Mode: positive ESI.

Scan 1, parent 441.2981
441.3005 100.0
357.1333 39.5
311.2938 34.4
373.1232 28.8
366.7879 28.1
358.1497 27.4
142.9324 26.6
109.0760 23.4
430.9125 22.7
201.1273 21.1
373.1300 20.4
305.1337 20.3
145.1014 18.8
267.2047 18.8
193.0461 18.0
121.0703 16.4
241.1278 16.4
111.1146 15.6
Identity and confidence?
By mass alone: 145.1014 C11H13+, 109.0760 C6H9N2+. RT = 11.5 min Collision energy 15.

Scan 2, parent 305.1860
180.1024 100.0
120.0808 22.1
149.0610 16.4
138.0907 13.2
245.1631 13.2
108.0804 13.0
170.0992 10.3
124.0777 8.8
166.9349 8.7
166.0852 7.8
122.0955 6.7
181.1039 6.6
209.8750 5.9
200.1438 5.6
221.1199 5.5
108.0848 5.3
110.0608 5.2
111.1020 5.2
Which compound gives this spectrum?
Tentative formulas, best first: C17H25N2O3+ (score 0.57, explains 71%). Top candidate: [M+H]+ of C17H24N2O3. Under C17H25N2O3+: fragment formulas: 245.1631 C15H21N2O+, 200.1438 C14H18N+, 180.1024 C10H14NO2+, 166.0852 C9H12NO2+, 149.0610 C9H9O2+, 138.0907 C8H12NO+, 122.0955 C8H12N+, 120.0808 C8H10N+, 110.0608 C6H8NO+, 108.0804 C7H10N+. RT = 5.5 min Collision energy 15.

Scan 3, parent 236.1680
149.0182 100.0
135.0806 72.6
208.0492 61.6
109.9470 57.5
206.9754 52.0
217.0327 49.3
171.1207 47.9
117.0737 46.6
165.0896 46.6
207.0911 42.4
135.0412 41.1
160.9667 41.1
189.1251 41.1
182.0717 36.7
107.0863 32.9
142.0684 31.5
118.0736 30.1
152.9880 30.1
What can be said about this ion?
Unknown. RT = 3.9 min Collision energy 15.

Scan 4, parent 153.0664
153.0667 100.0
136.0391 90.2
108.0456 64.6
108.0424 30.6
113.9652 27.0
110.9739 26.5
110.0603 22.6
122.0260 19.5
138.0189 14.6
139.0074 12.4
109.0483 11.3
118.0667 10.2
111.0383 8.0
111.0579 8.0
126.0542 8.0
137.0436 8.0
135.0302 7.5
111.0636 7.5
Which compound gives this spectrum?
Best ion formula, uncertain: C7H9N2O2+. (p = 0.85). RT = 1.4 min Collision energy 15.
Fragment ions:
153.0667 C7H9N2O2+ (precursor)
136.0391 C7H6NO2+ loss of NH3
126.0542 C6H8NO2+ loss of HCN
110.0603 C6H8NO+ loss of HNCO
108.0456 C6H6NO+ loss of CH3NO
Possible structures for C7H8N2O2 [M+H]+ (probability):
N1-Methyl-4-pyridone-3-carboxamide, Cn1ccc(=O)c(C(N)=O)c1 19%
3-(2H-oxazin-6-yl)prop-2-enamide, NC(=O)C=CC1=CC=CNO1 5%
something else 76%

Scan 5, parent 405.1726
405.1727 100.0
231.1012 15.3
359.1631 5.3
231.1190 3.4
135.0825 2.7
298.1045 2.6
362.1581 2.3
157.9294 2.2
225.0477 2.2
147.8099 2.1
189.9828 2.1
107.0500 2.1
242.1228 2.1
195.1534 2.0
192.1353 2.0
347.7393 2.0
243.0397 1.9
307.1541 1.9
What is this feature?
Best ion formula, uncertain: C16H30NaO10+. Another ion of the same compound would help confirm this. RT = 3.2 min Collision energy 15.

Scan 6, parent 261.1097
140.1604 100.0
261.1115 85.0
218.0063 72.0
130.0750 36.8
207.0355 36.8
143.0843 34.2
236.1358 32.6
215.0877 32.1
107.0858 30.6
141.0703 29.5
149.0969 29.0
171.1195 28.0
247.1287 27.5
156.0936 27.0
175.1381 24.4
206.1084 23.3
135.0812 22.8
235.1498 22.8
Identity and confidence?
By mass alone: 107.0858 C8H11+. RT = 6.6 min Collision energy 15.

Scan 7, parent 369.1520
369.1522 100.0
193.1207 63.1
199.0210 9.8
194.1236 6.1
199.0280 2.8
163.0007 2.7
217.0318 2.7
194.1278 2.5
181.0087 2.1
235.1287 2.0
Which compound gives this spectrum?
Best ion formula, uncertain: C16H26NaO8+. A better scan would help confirm this. (p = 0.76). RT = 4.8 min Collision energy 15.
Fragment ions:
369.1522 C16H26NaO8+ (precursor)
217.0318 C6H10NaO7+ loss of C10H16O
199.0210 C6H8NaO6+ loss of C10H18O2
193.1207 C10H18NaO2+ loss of C6H8O6
163.0007 C6H4NaO4+

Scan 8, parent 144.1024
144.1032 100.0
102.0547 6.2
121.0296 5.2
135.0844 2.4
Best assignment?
Best ion formula, uncertain: C7H14NO2+. RT = 1.5 min Collision energy 15.

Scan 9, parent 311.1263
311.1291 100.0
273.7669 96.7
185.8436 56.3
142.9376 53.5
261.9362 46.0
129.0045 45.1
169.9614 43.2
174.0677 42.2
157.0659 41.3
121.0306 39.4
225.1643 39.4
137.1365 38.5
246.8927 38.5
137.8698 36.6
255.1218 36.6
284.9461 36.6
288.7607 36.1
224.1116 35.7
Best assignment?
Unknown. RT = 10.0 min Collision energy 15.

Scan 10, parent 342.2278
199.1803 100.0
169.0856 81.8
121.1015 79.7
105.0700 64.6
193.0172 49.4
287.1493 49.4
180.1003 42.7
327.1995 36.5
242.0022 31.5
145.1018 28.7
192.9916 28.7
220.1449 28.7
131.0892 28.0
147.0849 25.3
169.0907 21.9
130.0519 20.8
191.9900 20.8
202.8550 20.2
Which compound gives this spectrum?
By mass alone: 145.1018 C11H13+, 121.1015 C9H13+, 105.0700 C8H9+. RT = 4.0 min Collision energy 15.

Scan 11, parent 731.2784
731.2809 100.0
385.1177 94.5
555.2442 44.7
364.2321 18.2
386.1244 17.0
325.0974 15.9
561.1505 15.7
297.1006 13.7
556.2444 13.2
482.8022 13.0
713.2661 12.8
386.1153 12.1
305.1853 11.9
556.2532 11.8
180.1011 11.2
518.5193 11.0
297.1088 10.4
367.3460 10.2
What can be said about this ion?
Mass differences fit H2O to 713.2661, C6H8O6 to 555.2442. Tentative formulas, best first: C34H43N4O14+ (score 0.09, explains 87%). RT = 4.9 min Collision energy 15.

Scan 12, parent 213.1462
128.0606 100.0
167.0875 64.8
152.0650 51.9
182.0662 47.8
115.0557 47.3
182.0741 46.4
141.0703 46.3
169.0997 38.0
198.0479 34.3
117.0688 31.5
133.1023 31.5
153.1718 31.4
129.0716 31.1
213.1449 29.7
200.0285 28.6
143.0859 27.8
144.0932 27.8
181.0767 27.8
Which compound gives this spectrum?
Unknown. RT = 6.6 min Collision energy 15.

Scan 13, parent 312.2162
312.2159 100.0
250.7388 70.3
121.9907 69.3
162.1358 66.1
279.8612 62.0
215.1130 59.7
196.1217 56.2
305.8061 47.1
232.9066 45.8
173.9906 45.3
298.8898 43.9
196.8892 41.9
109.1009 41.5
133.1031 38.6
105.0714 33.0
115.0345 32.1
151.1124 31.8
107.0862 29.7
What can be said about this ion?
Best ion formula, uncertain: C17H30NO4+. A better scan would help confirm this. Much of the strong signal is not assigned to this ion. RT = 6.4 min Collision energy 15.

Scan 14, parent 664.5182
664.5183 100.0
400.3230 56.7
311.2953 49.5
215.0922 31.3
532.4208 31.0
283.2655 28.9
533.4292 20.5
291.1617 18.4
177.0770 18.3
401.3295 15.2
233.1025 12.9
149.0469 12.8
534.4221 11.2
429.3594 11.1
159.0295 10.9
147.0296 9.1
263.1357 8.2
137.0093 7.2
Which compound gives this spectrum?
Tentative formulas, best first: C39H70NO7+ (score 0.10, explains 93%). RT = 9.7 min Collision energy 15.

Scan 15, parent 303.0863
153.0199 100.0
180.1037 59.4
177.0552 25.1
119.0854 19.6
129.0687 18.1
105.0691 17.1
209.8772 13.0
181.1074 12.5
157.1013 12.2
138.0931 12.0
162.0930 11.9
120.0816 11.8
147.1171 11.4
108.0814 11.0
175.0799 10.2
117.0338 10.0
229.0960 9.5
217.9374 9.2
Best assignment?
By mass alone: 157.1013 C12H13+, 147.1171 C11H15+, 120.0816 C8H10N+, 119.0854 C9H11+, 108.0814 C7H10N+. RT = 5.0 min Collision energy 15.

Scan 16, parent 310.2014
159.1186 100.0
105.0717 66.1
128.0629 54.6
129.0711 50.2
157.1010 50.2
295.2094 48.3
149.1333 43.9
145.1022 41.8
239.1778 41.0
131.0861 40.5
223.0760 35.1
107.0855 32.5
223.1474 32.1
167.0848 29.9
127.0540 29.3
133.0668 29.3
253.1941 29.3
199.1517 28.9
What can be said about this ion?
Best ion formula, uncertain: C17H28NO4+. Much of the strong signal is not assigned to this ion. RT = 6.0 min Collision energy 15.

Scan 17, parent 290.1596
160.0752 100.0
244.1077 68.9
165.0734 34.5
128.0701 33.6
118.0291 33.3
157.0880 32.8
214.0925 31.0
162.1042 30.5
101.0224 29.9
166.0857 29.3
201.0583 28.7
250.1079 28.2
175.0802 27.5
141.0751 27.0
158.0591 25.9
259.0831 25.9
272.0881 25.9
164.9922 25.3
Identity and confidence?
The ion is C13H24NO6+. A better scan would help confirm this. RT = 2.1 min Collision energy 15.

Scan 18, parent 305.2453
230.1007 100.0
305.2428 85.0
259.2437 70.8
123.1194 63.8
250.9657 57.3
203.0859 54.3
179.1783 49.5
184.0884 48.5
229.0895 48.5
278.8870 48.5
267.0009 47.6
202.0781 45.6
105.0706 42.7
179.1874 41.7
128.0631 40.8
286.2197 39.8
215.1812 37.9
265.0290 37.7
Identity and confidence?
Best ion formula, uncertain: C18H34NaO2+. Another ion of the same compound would help confirm this. Much of the strong signal is not assigned to this ion. RT = 9.5 min Collision energy 15.

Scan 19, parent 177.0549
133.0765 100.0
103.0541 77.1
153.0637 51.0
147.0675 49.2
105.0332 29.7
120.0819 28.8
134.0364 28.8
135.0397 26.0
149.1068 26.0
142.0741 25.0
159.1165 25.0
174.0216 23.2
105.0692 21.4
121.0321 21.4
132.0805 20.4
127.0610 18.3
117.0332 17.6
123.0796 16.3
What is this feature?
Mass differences fit C2H4O2 to 117.0332, C2H2O3 to 103.0541. By mass alone: 103.0541 C8H7+. RT = 2.6 min Collision energy 15.

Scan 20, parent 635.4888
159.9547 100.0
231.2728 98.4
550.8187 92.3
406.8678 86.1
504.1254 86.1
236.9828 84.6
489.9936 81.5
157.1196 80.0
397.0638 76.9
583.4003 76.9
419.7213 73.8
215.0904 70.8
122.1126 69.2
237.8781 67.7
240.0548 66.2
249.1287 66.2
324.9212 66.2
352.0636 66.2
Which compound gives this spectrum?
Likely multiply charged ion. Another ion of the same compound would help confirm this. (p = 0.90) The spectrum may be mixed. RT = 11.8 min Collision energy 15.

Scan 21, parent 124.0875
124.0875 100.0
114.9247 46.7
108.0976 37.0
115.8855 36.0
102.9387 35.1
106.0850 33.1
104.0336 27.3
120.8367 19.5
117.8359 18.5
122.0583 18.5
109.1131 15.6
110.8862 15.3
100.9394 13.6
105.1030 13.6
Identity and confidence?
Best ion formula, uncertain: C6H10N3+. A better scan would help confirm this. Much of the strong signal is not assigned to this ion. RT = 12.0 min Collision energy 15.

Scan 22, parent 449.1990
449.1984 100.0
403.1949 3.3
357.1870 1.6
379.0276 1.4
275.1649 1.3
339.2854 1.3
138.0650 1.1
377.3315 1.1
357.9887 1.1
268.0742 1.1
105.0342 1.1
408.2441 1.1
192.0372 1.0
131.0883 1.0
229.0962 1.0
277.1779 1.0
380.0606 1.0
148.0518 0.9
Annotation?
Mass differences fit CH2O2 to 403.1949. RT = 3.9 min Collision energy 15.

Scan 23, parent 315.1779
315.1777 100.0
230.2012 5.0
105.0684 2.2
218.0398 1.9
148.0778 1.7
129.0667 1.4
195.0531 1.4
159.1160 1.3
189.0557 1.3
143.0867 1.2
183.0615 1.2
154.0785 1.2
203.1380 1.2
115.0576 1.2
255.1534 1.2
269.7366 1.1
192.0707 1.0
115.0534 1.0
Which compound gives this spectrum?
By mass alone: 143.0867 C11H11+. RT = 6.0 min Collision energy 15.

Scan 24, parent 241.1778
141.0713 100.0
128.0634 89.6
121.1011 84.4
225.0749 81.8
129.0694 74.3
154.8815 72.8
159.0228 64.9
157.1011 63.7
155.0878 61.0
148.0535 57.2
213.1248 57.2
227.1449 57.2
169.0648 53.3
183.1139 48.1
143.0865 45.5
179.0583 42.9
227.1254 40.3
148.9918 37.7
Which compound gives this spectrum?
By mass alone: 121.1011 C9H13+. RT = 8.0 min Collision energy 15.

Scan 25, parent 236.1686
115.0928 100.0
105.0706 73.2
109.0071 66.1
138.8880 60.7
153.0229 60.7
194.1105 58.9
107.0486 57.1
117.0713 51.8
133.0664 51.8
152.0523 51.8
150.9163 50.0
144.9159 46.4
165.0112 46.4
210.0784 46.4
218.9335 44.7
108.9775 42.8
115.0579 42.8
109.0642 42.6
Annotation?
No confident match or formula. RT = 5.6 min Collision energy 15.

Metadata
MS platform: Waters SYNAPT G2-S
